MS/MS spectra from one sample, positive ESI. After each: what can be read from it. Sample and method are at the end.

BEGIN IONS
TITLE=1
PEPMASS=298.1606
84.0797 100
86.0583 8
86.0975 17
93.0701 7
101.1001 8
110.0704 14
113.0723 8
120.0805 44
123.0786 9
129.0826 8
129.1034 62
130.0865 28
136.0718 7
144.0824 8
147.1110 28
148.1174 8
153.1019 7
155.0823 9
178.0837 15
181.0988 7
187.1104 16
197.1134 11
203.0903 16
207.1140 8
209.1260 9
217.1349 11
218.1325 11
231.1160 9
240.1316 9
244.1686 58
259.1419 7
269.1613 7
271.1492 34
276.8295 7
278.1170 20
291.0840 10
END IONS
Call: Losses from the precursor: HCN to 271.1492. By mass alone: 147.1110 C6H15N2O2+, 129.1034 C6H13N2O+, 113.0723 C5H9N2O+, 93.0701 C7H9+, 86.0975 C5H12N+, 86.0583 C4H8NO+, 84.0797 C5H10N+. Often a marker: 86.0975 (leucine or isoleucine immonium), 84.0797 (lysine or pipecolate immonium); isomers are possible. No formula scored well. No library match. Observed at 1.1 min.

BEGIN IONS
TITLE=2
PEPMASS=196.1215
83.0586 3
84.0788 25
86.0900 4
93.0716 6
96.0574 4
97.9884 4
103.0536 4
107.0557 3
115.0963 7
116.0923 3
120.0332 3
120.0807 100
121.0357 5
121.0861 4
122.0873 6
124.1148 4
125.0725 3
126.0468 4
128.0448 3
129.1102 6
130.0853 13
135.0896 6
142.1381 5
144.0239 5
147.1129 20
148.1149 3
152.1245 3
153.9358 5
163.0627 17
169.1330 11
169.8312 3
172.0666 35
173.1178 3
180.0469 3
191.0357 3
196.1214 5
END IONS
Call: By mass alone: 120.0807 C8H10N+. Often a marker: 120.0807 (phenylalanine immonium); isomers are possible. No formula scored well. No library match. Observed at 0.7 min.

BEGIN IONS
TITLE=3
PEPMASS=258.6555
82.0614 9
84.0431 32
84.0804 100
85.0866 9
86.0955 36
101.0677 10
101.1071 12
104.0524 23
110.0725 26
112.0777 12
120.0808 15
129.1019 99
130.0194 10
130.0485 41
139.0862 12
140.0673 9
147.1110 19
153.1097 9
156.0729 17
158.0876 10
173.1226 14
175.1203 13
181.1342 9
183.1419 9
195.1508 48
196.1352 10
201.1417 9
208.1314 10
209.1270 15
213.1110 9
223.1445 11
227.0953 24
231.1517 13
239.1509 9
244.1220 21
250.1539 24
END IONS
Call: No formula scored well. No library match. Observed at 1.0 min.

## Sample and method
Sample origin: Escherichia coli
Mass spectrometer: maXis 4G
Extract: solid-phase extraction, methanol eluate
Medium: tryptic soy broth
Material: culture supernatant
Title: AMG Bloom Attack
